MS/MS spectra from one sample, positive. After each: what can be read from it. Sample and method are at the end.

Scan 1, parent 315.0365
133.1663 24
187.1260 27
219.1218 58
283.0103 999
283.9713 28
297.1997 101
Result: Ranked ion formulas (unconfirmed): C15H17Cl2OS+, score 0.10. Precursor loses CH4O to 283.0103. Retention 150 s.

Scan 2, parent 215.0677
97.0046 999 CH6O3P+
101.0594 237 C5H9O2+
119.0702 362 C5H11O3+ (loss of CH5O3P)
137.0808 78
165.0310 68 C5H10O4P+ (loss of CH6O2)
215.0680 125 C6H16O6P+ precursor
Result: Ion formula probably C6H16O6P+. Retention 151 s.

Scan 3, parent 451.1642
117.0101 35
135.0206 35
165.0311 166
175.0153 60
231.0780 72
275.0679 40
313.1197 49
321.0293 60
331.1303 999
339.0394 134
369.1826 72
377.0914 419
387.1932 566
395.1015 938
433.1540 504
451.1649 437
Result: Ranked ion formulas (unconfirmed): C19H33O8P2+, score 0.67; C24H29NaO5P+, score 0.08. If right, neutral C19H32O8P2, [M+H]+. Assuming C19H33O8P2+: fragment formulas: 433.1540 C19H31O7P2+, 395.1015 C15H25O8P2+, 377.0914 C15H23O7P2+, 369.1826 C19H30O5P+, 339.0394 C11H17O8P2+, 321.0293 C11H15O7P2+, 313.1197 C15H22O5P+, 231.0780 C10H16O4P+, 175.0153 C6H8O4P+, 165.0311 C5H10O4P+. Precursor loses H2O to 433.1540, C4H8 to 395.1015. Retention 153 s.

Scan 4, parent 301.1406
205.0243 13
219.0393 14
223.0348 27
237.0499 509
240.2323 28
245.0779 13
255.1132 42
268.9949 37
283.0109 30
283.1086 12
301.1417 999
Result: Ion formula C16H22NaO4+; adduct and structure open. Another ion of the same compound would help confirm this. Retention 157 s.

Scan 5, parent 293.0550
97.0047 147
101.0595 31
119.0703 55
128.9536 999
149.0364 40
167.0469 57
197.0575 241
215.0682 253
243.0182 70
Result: Likely inorganic or metal-containing ion. This scan alone may not settle the call. Retention 160 s.

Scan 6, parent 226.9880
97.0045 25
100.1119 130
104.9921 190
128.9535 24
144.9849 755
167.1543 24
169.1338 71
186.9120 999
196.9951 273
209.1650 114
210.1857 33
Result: Reads as salt cluster ion (C4H7O5Na4+). This scan alone may not settle the call. Retention 165 s.

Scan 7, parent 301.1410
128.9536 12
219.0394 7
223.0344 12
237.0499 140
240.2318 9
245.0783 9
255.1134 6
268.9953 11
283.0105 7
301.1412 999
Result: Ion formula probably C16H22NaO4+. This scan alone may not settle the call. Retention 166 s.

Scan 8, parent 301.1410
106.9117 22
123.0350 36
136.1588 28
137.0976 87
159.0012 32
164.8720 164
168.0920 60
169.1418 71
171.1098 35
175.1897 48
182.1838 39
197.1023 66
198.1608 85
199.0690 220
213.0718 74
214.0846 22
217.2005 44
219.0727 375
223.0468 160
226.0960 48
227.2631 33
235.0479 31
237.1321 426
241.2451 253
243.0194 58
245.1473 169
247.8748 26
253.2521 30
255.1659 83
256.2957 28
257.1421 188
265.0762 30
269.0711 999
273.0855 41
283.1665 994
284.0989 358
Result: Ion formula probably C16H22NaO4+. This scan alone may not settle the call. Some main peaks are unassigned, so the spectrum may be mixed. Retention 166 s.

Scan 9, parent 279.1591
95.0854 31
97.0048 50
119.0702 38
120.9655 69
149.0233 999 C8H5O3+
153.0307 51
163.9885 26
177.8488 27
183.0418 227
197.0007 29
197.0570 90
201.0527 209
215.0679 138
221.1183 27
229.0015 52
260.8618 37
261.1824 31
Result: Ion formula probably C16H23O4+. Retention 171 s.
Ranked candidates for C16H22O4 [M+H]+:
Dibutyl phthalate, CCCCOC(=O)c1ccccc1C(=O)OCCCC 30%
Diisobutyl phthalate, CC(C)COC(=O)c1ccccc1C(=O)OCC(C)C 6%
other 64%

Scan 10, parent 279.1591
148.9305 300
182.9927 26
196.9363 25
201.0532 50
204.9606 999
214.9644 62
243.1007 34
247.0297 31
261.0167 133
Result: Ion formula probably C16H23O4+. This scan alone may not settle the call. Some main peaks are unassigned, so the spectrum may be mixed. Retention 172 s.

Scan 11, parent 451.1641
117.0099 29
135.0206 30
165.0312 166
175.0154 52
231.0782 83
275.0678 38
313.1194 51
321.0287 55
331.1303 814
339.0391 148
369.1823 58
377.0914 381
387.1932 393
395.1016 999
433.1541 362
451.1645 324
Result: Ranked ion formulas (unconfirmed): C19H33O8P2+, score 0.76; C24H29NaO5P+, score 0.08. If right, neutral C19H32O8P2, [M+H]+. Assuming C19H33O8P2+: fragments: 433.1541 C19H31O7P2+, 395.1016 C15H25O8P2+, 377.0914 C15H23O7P2+, 369.1823 C19H30O5P+, 339.0391 C11H17O8P2+, 321.0287 C11H15O7P2+, 313.1194 C15H22O5P+, 231.0782 C10H16O4P+, 175.0154 C6H8O4P+, 165.0312 C5H10O4P+. Precursor loses H2O to 433.1541, C4H8 to 395.1016. Retention 176 s.

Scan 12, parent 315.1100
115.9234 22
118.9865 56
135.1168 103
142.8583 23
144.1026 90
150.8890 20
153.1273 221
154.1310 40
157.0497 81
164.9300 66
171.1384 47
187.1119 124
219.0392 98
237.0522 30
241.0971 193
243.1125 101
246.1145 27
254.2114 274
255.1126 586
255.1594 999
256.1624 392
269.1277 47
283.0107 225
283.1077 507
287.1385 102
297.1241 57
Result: Fragments with one fitting formula: 157.0497 C7H9O4+, 153.1273 C10H17O+, 135.1168 C10H15+. Retention 178 s.

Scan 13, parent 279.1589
95.0851 37
109.1018 34
149.0234 999 C8H5O3+
170.1201 20
209.1273 28
260.8620 73
Result: [M+H]+ of C16H22O4; a weak lead is Dibutyl phthalate, CCCCOC(=O)c1ccccc1C(=O)OCCCC or something close to it. Retention 181 s.
Ranked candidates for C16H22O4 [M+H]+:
Dibutyl phthalate, CCCCOC(=O)c1ccccc1C(=O)OCCCC 52%
Diisobutyl phthalate, CC(C)COC(=O)c1ccccc1C(=O)OCC(C)C 7%
MEHP, CCCCC(CC)COC(=O)c1ccccc1C(=O)O 5%
other 36%

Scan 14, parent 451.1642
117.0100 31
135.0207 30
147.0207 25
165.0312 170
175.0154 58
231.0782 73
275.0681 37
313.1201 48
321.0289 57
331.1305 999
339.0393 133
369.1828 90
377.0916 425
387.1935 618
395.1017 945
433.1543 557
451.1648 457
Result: Ranked ion formulas (unconfirmed): C19H33O8P2+, score 0.67. If right, neutral C19H32O8P2, [M+H]+. Assuming C19H33O8P2+: fragment formulas: 433.1543 C19H31O7P2+, 395.1017 C15H25O8P2+, 377.0916 C15H23O7P2+, 369.1828 C19H30O5P+, 339.0393 C11H17O8P2+, 321.0289 C11H15O7P2+, 313.1201 C15H22O5P+, 231.0782 C10H16O4P+, 175.0154 C6H8O4P+, 165.0312 C5H10O4P+. Precursor loses H2O to 433.1543, C4H8 to 395.1017. Retention 184 s.

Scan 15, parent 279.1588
95.0854 27
149.0233 999 C8H5O3+
260.8615 80
Result: Ion C16H23O4+, likely [M+H]+ of C16H22O4; structure open. Likely class: Benzene and substituted derivatives. Retention 189 s.
Ranked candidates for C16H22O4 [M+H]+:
Dibutyl phthalate, CCCCOC(=O)c1ccccc1C(=O)OCCCC 30%
MEHP, CCCCC(CC)COC(=O)c1ccccc1C(=O)O 11%
Diisobutyl phthalate, CC(C)COC(=O)c1ccccc1C(=O)OCC(C)C 10%
Octyl hydrogen phthalate, CCCCCCCCOC(=O)c1ccccc1C(=O)O 6%
other 43%

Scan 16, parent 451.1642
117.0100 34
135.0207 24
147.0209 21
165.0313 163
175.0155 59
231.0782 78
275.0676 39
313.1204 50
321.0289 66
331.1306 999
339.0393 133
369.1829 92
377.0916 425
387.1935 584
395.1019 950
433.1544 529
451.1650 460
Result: Ranked ion formulas (unconfirmed): C19H33O8P2+, score 0.67; C24H29NaO5P+, score 0.08. If right, neutral C19H32O8P2, [M+H]+. Assuming C19H33O8P2+: fragment formulas: 433.1544 C19H31O7P2+, 395.1019 C15H25O8P2+, 377.0916 C15H23O7P2+, 369.1829 C19H30O5P+, 339.0393 C11H17O8P2+, 321.0289 C11H15O7P2+, 313.1204 C15H22O5P+, 231.0782 C10H16O4P+, 175.0155 C6H8O4P+, 165.0313 C5H10O4P+. Precursor loses H2O to 433.1544, C4H8 to 395.1019. Retention 194 s.

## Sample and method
MS platform: LTQ Velos ETD
This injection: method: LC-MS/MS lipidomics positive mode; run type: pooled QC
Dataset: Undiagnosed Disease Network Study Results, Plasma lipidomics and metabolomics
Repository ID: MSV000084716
